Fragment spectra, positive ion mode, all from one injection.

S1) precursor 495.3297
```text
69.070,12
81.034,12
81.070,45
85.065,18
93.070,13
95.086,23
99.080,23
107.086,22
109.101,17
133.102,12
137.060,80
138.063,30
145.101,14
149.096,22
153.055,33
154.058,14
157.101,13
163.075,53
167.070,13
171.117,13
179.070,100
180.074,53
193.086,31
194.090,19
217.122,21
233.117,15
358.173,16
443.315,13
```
Low-mass fragments fit 171.117 C13H15+, 157.101 C12H13+, 153.055 C8H9O3+, 149.096 C10H13O+, 145.101 C11H13+, 137.060 C8H9O2+, 133.102 C10H13+, 109.101 C8H13+, 107.086 C8H11+, 99.080 C6H11O+, 95.086 C7H11+, 93.070 C7H9+, 85.065 C5H9O+, 81.070 C6H9+, 81.034 C5H5O+, 69.070 C5H9+. Formula: undetermined. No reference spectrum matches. Retention time: 4.1 min.

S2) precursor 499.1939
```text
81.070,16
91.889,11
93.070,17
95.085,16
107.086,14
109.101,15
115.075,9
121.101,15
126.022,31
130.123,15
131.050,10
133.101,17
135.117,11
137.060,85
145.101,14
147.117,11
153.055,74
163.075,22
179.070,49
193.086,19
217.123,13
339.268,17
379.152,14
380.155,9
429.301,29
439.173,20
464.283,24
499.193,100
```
Neutral losses: C2H4O2 to 439.173. Low-mass fragments fit 153.055 C8H9O3+, 147.117 C11H15+, 145.101 C11H13+, 137.060 C8H9O2+, 135.117 C10H15+, 133.101 C10H13+, 130.123 C7H16NO+, 121.101 C9H13+, 115.075 C6H11O2+, 109.101 C8H13+, 107.086 C8H11+, 95.085 C7H11+, 93.070 C7H9+, 81.070 C6H9+. Formula: undetermined. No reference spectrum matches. Retention time: 4.2 min.

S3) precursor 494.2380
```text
81.070,5 C6H9+
99.080,3
131.049,3
137.060,69 C8H9O2+
138.063,6
147.044,7 C9H7O2+
151.076,2
153.055,43 C8H9O3+
154.058,3
161.060,3
163.075,37 C10H11O2+
164.079,4
167.070,2
177.091,5 C11H13O2+
179.070,100 C10H11O3+
180.074,12
185.097,4
191.107,3
193.086,22 C11H13O3+
194.090,3
201.091,3
203.107,4
207.102,3
217.122,19 C14H17O2+
218.126,3
233.117,5 C14H17O3+
357.170,20 C21H25O5+
358.173,4
```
[M+NH4]+ of C25H32O9; a weak lead is COc1cc(CCC(CC(CCc2cc(O)c(O)c(OC)c2)OC(C)=O)OC(C)=O)ccc1O or something close to it. Likely class: Diarylheptanoids. Estimated probability 0.52. Retention time: 4.2 min.
Structure candidates for C25H32O9 [M+NH4]+, most likely first: 0.39 COc1cc(CCC(CC(CCc2cc(O)c(O)c(OC)c2)OC(C)=O)OC(C)=O)ccc1O; 0.61 not listed

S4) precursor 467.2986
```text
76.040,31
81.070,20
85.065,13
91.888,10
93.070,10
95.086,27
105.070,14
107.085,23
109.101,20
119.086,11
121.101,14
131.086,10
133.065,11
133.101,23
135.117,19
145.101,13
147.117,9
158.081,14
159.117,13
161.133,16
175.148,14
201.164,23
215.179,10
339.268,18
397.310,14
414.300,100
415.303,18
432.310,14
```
Low-mass fragments fit 161.133 C12H17+, 159.117 C12H15+, 158.081 C7H12NO3+, 147.117 C11H15+, 145.101 C11H13+, 135.117 C10H15+, 133.101 C10H13+, 131.086 C10H11+, 121.101 C9H13+, 119.086 C9H11+, 109.101 C8H13+, 107.085 C8H11+, 105.070 C8H9+, 95.086 C7H11+, 93.070 C7H9+, 85.065 C5H9O+, 81.070 C6H9+, 76.040 C2H6NO2+. Formula: undetermined. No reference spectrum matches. Retention time: 4.3 min.

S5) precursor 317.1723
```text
69.070,4 C5H9+
81.070,3 C6H9+
91.889,2
93.070,3 C7H9+
95.086,5 C7H11+
97.065,3 C6H9O+
107.049,4 C7H7O+
107.086,4 C8H11+
109.102,3 C8H13+
121.101,3 C9H13+
123.044,2 C7H7O2+
125.096,3 C8H13O+
137.060,6 C8H9O2+
149.096,7 C10H13O+
165.091,35 C10H13O2+
177.091,2 C11H13O2+
179.070,3 C10H11O3+
189.091,2 C12H13O2+
191.107,2 C12H15O2+
194.118,6
203.107,9 C13H15O2+
217.084,5 C11H14NaO3+
254.212,5
273.185,3
283.170,9
283.191,4
301.180,12
317.172,100 C17H26NaO4+ precursor
```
Best ion formula, uncertain: C17H26NaO4+. Estimated probability 0.84. Retention time: 4.4 min.
Structure candidates for C17H26O4 [M+Na]+, most likely first: 0.36 Embelin, CCCCCCCCCCCC1=C(O)C(=O)C=C(O)C1=O; 0.06 CCC(C)COc1cc(CCCOC(C)=O)cc(OC)c1; 0.58 not listed

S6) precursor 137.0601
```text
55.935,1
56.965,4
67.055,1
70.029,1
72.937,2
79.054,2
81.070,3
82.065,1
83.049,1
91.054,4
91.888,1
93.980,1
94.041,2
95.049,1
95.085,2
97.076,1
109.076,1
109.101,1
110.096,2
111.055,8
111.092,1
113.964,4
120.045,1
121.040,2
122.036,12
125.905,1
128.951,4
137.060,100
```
Best ion formula, uncertain: C8H9O2+. Retention time: 4.4 min.

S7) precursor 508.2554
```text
105.070,2
107.049,1
131.049,3
133.065,2
137.060,49 C8H9O2+
138.063,4
161.060,3
163.075,30 C10H11O2+
164.079,4
165.091,2
167.070,53 C9H11O3+
168.074,5
175.076,2
177.091,6 C11H13O2+
185.097,4 C13H13O+
191.107,2
193.087,100 C11H13O3+
194.090,12
203.107,3
207.102,15 C12H15O3+
208.105,2
215.107,2
217.122,19 C14H17O2+
218.126,3
221.117,4 C13H17O3+
247.133,3
371.185,14 C22H27O5+
372.189,3
```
Tentatively COc1cc(CCC(CC(CCc2cc(OC)c(O)c(OC)c2)OC(C)=O)OC(C)=O)ccc1O (C26H34O9, [M+NH4]+). Likely class: Diarylheptanoids. Estimated probability 0.55. Retention time: 4.4 min.
Structure candidates for C26H34O9 [M+NH4]+, most likely first: 0.55 COc1cc(CCC(CC(CCc2cc(OC)c(O)c(OC)c2)OC(C)=O)OC(C)=O)ccc1O; 0.45 not listed

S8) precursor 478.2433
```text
81.070,1
93.070,1
95.085,1
99.044,1
131.049,5 C9H7O+
133.065,1
137.060,100 C8H9O2+
138.063,9
141.066,1
145.065,2
151.075,2
157.101,2
163.075,61 C10H11O2+
164.079,7
165.091,1
175.076,2
177.091,15 C11H13O2+
178.094,1
185.097,5 C13H13O+
191.107,5 C12H15O2+
203.107,1
205.123,1
217.122,28 C14H17O2+
218.125,4
341.174,9 C21H25O4+
342.178,3
401.196,1
```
Tentatively Diacetoxy-1,7-bis-(4-hydroxy-3-methoxy-phenyl)heptane, COc1cc(CCC(CC(CCc2ccc(O)c(OC)c2)OC(C)=O)OC(C)=O)ccc1O (C25H32O8, [M+NH4]+). Likely class: Diarylheptanoids. Estimated probability 0.60. Retention time: 4.5 min.
Structure candidates for C25H32O8 [M+NH4]+, most likely first: 0.60 Diacetoxy-1,7-bis-(4-hydroxy-3-methoxy-phenyl)heptane, COc1cc(CCC(CC(CCc2ccc(O)c(OC)c2)OC(C)=O)OC(C)=O)ccc1O; 0.40 not listed

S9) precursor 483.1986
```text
81.070,6 C6H9+
83.086,6 C6H11+
89.060,6 C4H9O2+
91.888,6
95.086,7 C7H11+
101.060,5 C5H9O2+
119.086,5 C9H11+
131.086,6 C10H11+
137.060,100 C8H9O2+
138.063,7
145.101,6 C11H13+
159.042,9 C8H8NaO2+
159.117,10 C12H15+
163.075,35 C10H11O2+
164.079,6
177.091,8 C11H13O2+
185.096,4 C13H13O+
195.138,5 C12H19O2+
213.164,7 C16H21+
217.122,10 C14H17O2+
283.175,6
363.157,7 C21H24NaO4+
413.305,50
414.309,9
423.178,12 C23H28NaO6+ loss of C2H4O2
431.316,21
432.320,5
483.199,69 C25H32NaO8+ precursor
```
Tentatively Diacetoxy-1,7-bis-(4-hydroxy-3-methoxy-phenyl)heptane, COc1cc(CCC(CC(CCc2ccc(O)c(OC)c2)OC(C)=O)OC(C)=O)ccc1O (C25H32O8, [M+Na]+). Likely class: Diarylheptanoids. Another ion of the same compound would help confirm this. Estimated probability 0.54. Retention time: 4.5 min.

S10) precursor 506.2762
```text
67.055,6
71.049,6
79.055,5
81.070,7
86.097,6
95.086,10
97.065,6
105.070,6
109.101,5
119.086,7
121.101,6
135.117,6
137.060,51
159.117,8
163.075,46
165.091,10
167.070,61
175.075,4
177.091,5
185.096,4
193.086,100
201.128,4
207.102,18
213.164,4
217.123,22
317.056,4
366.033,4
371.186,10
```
Low-mass fragments fit 165.091 C10H13O2+, 159.117 C12H15+, 137.060 C8H9O2+, 135.117 C10H15+, 121.101 C9H13+, 119.086 C9H11+, 109.101 C8H13+, 105.070 C8H9+, 97.065 C6H9O+, 95.086 C7H11+, 86.097 C5H12N+, 81.070 C6H9+, 71.049 C4H7O+, 67.055 C5H7+. Formula candidates: C27H40NO8+, score 0.22. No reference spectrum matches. Retention time: 4.5 min.

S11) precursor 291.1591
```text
58.066,4
71.086,7 C5H11+
91.889,1
93.070,1
95.086,1
99.081,6 C6H11O+
109.065,1
114.128,10
117.034,2
123.044,2
137.060,100 C8H9O2+
138.063,4
140.107,2
145.029,34 C9H5O2+
146.032,3
149.060,1
156.138,12
163.075,2
166.086,2
168.102,3
169.086,1
177.055,98 C10H9O3+
177.091,1
178.058,10
178.087,6
194.119,1
```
Likely formula C17H22O4 ([M+H]+, ion C17H23O4+). Estimated probability 0.87. Retention time: 4.6 min.
Structure candidates for C17H22O4 [M+H]+, most likely first: 0.44 [6]-Dehydrogingerdione, CCCCCC(=O)CC(=O)C=Cc1ccc(O)c(OC)c1; 0.05 COc1cc(C=CC(=O)CC(=O)CC(C)(C)C)ccc1O; 0.51 not listed

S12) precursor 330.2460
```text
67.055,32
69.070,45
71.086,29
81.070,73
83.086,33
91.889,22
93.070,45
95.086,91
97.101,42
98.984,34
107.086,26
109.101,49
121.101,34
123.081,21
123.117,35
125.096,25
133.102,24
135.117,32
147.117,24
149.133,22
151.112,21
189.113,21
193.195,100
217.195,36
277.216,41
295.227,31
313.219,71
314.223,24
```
Neutral losses: NH3 to 313.219. Low-mass fragments fit 125.096 C8H13O+, 123.117 C9H15+, 123.081 C8H11O+, 121.101 C9H13+, 109.101 C8H13+, 107.086 C8H11+, 97.101 C7H13+, 95.086 C7H11+, 93.070 C7H9+, 83.086 C6H11+, 81.070 C6H9+, 71.086 C5H11+, 69.070 C5H9+, 67.055 C5H7+. Formula candidates: C18H36NO2S+, score 0.45. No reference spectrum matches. Retention time: 4.7 min.

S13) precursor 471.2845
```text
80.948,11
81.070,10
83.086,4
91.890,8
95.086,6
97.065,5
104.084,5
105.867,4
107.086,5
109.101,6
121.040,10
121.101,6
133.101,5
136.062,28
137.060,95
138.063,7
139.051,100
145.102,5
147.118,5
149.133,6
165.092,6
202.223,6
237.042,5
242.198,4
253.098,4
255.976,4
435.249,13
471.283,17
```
Best ion formula, uncertain: C23H45NaO6P+. Another ion of the same compound would help confirm this. Retention time: 4.7 min.

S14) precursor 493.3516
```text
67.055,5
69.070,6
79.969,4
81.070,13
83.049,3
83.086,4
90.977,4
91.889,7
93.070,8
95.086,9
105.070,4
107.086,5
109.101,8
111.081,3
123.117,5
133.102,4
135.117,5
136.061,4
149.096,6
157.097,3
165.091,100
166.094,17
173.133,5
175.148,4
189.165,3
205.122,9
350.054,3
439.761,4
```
Low-mass fragments fit 165.091 C10H13O2+, 149.096 C10H13O+, 109.101 C8H13+, 107.086 C8H11+, 95.086 C7H11+, 93.070 C7H9+, 81.070 C6H9+, 69.070 C5H9+. Formula candidates: C29H49O6+, score 0.46. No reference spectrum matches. Retention time: 4.7 min.

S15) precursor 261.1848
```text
55.055,5 C4H7+
90.977,28
91.889,4
95.086,4 C7H11+
103.055,4 C8H7+
117.070,4 C9H9+
123.044,5 C7H7O2+
123.081,4 C8H11O+
131.049,31 C9H7O+
131.086,5 C10H11+
137.060,84 C8H9O2+
138.063,8
145.065,24 C10H9O+
146.068,7
151.076,6 C9H11O2+
159.081,12 C11H11O+
163.075,100 C10H11O2+ loss of C7H14
164.079,11
169.086,4
177.091,60 C11H13O2+ loss of C6H12
178.086,4
178.094,8
187.112,4 C13H15O+ loss of C4H10O
191.107,19 C12H15O2+ loss of C5H10
192.110,4
244.119,6
250.202,4
261.185,53 C17H25O2+ precursor
```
Tentatively Paradol, CCCCCCCC(=O)CCc1ccc(O)c(OC)c1 (C17H26O3, [M+H-H2O]+). Estimated probability 0.63. Retention time: 4.7 min.
Structure candidates for C17H26O3 [M+H-H2O]+, most likely first: 0.63 Paradol, CCCCCCCC(=O)CCc1ccc(O)c(OC)c1; 0.37 not listed

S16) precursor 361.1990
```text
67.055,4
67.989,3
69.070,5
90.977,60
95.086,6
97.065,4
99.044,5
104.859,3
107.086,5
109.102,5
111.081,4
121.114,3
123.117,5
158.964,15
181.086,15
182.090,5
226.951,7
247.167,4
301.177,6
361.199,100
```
Best ion formula, uncertain: C19H30NaO5+. Another ion of the same compound would help confirm this. Retention time: 4.8 min.

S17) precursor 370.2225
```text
67.055,2
91.889,3
109.101,5 C8H13+
118.050,3
121.101,2
131.049,7 C9H7O+
137.060,100 C8H9O2+
138.064,8
145.029,5 C9H5O2+
145.065,2
151.076,3
159.080,2
161.060,4 C10H9O2+
163.075,69 C10H11O2+
164.079,8
175.076,3
177.055,15 C10H9O3+
177.091,10 C11H13O2+
178.058,4
178.094,2
179.107,4 C11H15O2+
191.107,2
201.128,6 C14H17O+
233.154,34 C15H21O2+
234.156,7
285.112,5
286.116,4
293.175,11 C17H25O4+ loss of C2H7NO2
```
Tentatively [4]-Gingerdiol 3,5-diacetate, CCCC(CC(CCc1ccc(O)c(OC)c1)OC(C)=O)OC(C)=O (C19H28O6, [M+NH4]+). Likely class: Phenols. Estimated probability 0.52. Retention time: 4.9 min.
Structure candidates for C19H28O6 [M+NH4]+, most likely first: 0.52 [4]-Gingerdiol 3,5-diacetate, CCCC(CC(CCc1ccc(O)c(OC)c1)OC(C)=O)OC(C)=O; 0.13 CCCC(CC(CCc1ccc(OC)c(O)c1)OC(C)=O)OC(C)=O; 0.35 not listed

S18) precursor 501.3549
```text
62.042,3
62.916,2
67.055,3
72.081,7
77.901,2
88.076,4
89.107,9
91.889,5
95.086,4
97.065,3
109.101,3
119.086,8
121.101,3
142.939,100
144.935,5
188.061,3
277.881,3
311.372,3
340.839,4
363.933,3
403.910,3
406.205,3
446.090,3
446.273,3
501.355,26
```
Best ion formula, uncertain: C29H50NaO5+. Another ion of the same compound would help confirm this. Some main peaks are unassigned, so the spectrum may be mixed. Retention time: 4.9 min.

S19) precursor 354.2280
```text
71.086,6 C5H11+
79.055,1
81.070,4 C6H9+
83.086,2
87.044,2
91.889,3
93.070,2
95.086,4 C7H11+
99.081,7 C6H11O+
103.076,3
105.070,1
109.101,2
119.086,2
121.102,3
123.117,2
131.049,18 C9H7O+
133.102,2
135.117,3
137.060,100 C8H9O2+
138.063,7
145.102,2
163.075,43 C10H11O2+
164.079,6
225.285,1
277.180,2
336.300,1
337.253,2
338.729,1
```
Best ion formula, uncertain: C19H32NO5+. Estimated probability 0.80. Retention time: 5.0 min.

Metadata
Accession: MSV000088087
